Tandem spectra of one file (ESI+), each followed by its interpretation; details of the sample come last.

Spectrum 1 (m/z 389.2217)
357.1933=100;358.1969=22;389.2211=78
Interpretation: Best ion formula, uncertain: C23H30N2NaO2+. Estimated probability 0.57. RT = 322 s.
Annotated peaks: m/z 357.1933 C22H26N2NaO+ (loss of CH4O); m/z 389.2211 C23H30N2NaO2+ (precursor)

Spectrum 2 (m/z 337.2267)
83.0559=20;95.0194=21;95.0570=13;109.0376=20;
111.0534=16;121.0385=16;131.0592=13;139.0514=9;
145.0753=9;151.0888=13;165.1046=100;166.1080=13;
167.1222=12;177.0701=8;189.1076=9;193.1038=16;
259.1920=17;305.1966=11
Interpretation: Fragments with one fitting formula: 145.0753 C9H9N2+. No confident formula. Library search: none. RT = 332 s

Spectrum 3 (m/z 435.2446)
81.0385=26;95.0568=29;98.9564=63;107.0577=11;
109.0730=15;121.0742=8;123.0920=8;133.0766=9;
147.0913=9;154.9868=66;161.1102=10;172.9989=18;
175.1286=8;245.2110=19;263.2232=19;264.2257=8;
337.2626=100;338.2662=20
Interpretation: Fragments with one fitting formula: 147.0913 C9H11N2+, 123.0920 C7H11N2+. No confident formula. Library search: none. RT = 307 s

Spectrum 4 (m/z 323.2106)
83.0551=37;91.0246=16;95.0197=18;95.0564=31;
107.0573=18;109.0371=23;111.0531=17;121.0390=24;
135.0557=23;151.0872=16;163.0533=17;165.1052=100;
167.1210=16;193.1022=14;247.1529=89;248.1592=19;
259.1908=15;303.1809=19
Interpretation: No confident formula. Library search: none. RT = 298 s

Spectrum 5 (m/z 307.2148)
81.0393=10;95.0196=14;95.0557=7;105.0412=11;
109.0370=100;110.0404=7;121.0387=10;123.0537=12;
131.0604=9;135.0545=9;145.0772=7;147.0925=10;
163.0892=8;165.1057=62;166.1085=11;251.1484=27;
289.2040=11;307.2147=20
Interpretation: Neutral losses: H2O to 289.2040. Fragments with one fitting formula: 131.0604 C8H7N2+. No confident formula. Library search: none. RT = 348 s

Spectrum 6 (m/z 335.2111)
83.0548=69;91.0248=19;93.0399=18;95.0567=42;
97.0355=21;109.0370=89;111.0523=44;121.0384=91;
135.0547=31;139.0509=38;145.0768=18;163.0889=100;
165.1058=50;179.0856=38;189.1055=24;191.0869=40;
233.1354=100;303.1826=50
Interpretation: No confident formula. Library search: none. RT = 324 s

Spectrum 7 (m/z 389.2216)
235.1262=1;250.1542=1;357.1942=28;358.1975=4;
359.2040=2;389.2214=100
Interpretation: Best ion formula, uncertain: C23H30N2NaO2+. Estimated probability 0.57. RT = 325 s.
Annotated peaks: m/z 357.1942 C22H26N2NaO+ (loss of CH4O); m/z 389.2214 C23H30N2NaO2+ (precursor)

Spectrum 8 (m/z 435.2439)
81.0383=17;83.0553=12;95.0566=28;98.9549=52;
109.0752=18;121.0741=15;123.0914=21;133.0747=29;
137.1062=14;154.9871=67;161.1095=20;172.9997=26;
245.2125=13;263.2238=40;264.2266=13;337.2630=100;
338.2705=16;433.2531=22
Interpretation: Fragments with one fitting formula: 123.0914 C7H11N2+, 109.0752 C6H9N2+. No confident formula. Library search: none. RT = 309 s

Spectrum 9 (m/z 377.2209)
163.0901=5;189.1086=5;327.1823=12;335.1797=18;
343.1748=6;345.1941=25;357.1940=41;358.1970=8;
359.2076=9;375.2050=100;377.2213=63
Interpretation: Neutral losses: CH4O to 345.1941. Ranked ion formulas (unconfirmed): C17H34N2O5P+ (score 0.63, explains 54%). If right, neutral C17H33N2O5P, [M+H]+. Under C17H34N2O5P+: fragments: 359.2076 C17H32N2O4P+, 345.1941 C16H30N2O4P+, 327.1823 C16H28N2O3P+. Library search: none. RT = 298 s

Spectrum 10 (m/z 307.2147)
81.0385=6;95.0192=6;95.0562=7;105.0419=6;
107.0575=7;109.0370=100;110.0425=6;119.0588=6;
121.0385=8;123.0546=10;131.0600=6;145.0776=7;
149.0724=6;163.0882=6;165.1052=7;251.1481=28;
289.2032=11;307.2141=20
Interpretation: Neutral losses: H2O to 289.2032. Fragments with one fitting formula: 131.0600 C8H7N2+. No confident formula. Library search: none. RT = 335 s

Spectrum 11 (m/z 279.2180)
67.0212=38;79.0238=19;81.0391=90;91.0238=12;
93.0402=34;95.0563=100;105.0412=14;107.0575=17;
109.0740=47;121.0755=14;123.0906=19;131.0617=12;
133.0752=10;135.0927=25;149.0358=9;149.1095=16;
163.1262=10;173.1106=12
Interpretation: Fragments with one fitting formula: 133.0752 C8H9N2+, 121.0755 C7H9N2+. No confident formula. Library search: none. RT = 303 s

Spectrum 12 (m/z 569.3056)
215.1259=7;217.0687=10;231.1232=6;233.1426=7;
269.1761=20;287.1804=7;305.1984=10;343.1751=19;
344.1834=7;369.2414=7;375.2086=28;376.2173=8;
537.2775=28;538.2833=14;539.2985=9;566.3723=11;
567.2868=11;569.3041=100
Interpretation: Neutral losses: CH4O to 537.2775. No confident formula. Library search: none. RT = 334 s

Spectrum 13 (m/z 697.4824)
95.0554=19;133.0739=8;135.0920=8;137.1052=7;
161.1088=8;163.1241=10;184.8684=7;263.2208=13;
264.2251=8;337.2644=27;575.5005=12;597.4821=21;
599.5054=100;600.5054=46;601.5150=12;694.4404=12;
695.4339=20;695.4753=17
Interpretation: C39H70O8P+; most likely C39H69O8P as [M+H]+. No structure assigned. Class: Glycerophospholipids. Estimated probability 0.89. RT = 374 s.
Annotated peaks: m/z 263.2208 C14H31O4+; m/z 575.5005 C37H67O4+; m/z 599.5054 C39H67O4+ (loss of H3PO4)

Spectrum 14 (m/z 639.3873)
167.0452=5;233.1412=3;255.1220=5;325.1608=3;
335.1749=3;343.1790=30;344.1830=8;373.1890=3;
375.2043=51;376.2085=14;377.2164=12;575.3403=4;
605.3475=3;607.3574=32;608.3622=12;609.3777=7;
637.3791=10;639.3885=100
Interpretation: Neutral losses: CH2O to 609.3777, CH4O to 607.3574. No confident formula. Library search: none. RT = 375 s

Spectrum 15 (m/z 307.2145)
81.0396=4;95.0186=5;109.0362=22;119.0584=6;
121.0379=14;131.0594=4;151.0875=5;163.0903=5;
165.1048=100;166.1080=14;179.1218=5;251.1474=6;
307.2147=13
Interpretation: Ranked ion formulas (unconfirmed): C14H32N2O3P+ (score 0.42, explains 43%). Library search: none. RT = 350 s

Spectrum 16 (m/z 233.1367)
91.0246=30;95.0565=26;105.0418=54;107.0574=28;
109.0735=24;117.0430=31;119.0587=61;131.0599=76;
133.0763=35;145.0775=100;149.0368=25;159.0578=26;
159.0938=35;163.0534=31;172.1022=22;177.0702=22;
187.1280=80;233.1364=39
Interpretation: No confident formula. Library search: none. RT = 305 s

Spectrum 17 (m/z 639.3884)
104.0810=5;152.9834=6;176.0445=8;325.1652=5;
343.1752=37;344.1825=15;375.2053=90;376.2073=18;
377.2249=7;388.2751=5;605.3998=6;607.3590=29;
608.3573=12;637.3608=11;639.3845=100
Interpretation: Neutral losses: CH4O to 607.3590. Fragments with one fitting formula: 104.0810 C3H10N3O+. No confident formula. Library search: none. RT = 376 s

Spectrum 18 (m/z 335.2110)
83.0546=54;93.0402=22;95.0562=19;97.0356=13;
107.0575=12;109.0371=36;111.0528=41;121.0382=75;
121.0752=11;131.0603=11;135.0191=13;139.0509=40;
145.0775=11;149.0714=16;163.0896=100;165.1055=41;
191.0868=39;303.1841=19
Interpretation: Neutral losses: CH4O to 303.1841. Fragments with one fitting formula: 131.0603 C8H7N2+, 121.0752 C7H9N2+. No confident formula. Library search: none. RT = 322 s

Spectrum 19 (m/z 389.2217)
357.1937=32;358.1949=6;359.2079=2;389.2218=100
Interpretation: Best ion formula, uncertain: C23H30N2NaO2+. Estimated probability 0.57. RT = 324 s.
Annotated peaks: m/z 357.1937 C22H26N2NaO+ (loss of CH4O); m/z 359.2079 C22H28N2NaO+ (loss of CH2O); m/z 389.2218 C23H30N2NaO2+ (precursor)

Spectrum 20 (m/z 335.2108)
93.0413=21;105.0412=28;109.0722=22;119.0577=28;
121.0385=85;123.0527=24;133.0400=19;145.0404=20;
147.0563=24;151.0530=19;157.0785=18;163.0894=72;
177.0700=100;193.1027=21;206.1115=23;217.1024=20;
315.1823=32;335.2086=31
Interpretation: No confident formula. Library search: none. RT = 318 s

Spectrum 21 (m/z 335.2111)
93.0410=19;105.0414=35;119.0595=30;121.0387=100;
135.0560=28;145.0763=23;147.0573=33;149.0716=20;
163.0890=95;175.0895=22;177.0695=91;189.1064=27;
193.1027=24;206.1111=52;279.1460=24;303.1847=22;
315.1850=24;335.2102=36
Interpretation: Neutral losses: CH4O to 303.1847. Fragments with one fitting formula: 145.0763 C9H9N2+. No confident formula. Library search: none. RT = 309 s

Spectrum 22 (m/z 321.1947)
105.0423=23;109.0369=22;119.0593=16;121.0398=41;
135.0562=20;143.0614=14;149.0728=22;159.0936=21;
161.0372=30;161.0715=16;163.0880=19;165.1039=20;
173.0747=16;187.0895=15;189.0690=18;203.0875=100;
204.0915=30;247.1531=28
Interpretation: No confident formula. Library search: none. RT = 300 s

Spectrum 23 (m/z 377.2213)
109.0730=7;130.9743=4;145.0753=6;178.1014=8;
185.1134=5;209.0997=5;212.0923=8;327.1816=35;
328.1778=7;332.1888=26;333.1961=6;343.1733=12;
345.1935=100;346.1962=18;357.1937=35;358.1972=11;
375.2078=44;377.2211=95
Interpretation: Neutral losses: CH4O to 345.1935. Fragments with one fitting formula: 145.0753 C9H9N2+. No confident formula. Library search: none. RT = 295 s

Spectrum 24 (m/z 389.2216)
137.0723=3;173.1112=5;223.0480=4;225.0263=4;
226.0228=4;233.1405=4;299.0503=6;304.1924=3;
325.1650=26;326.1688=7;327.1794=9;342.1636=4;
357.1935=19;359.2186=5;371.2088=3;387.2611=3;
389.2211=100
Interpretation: Neutral losses: H2O to 371.2088, CH4O to 357.1935. No confident formula. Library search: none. RT = 318 s

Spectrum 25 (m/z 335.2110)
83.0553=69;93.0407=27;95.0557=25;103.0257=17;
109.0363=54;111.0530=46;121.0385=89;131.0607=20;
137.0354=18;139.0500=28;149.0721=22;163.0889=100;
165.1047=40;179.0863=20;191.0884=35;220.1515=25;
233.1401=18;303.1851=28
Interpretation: Neutral losses: CH4O to 303.1851. Fragments with one fitting formula: 131.0607 C8H7N2+. No confident formula. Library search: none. RT = 293 s

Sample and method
Study organism: Several mushrooms species
Acquired on: impact HD
Study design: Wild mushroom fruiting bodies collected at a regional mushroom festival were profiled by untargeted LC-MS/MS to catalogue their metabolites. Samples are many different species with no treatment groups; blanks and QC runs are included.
Extract: methanol
Material: mushroom fruiting body tissue
Setting: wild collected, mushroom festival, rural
Dataset: Mount Pisgah Mushrooms 2019 Samples
Accession: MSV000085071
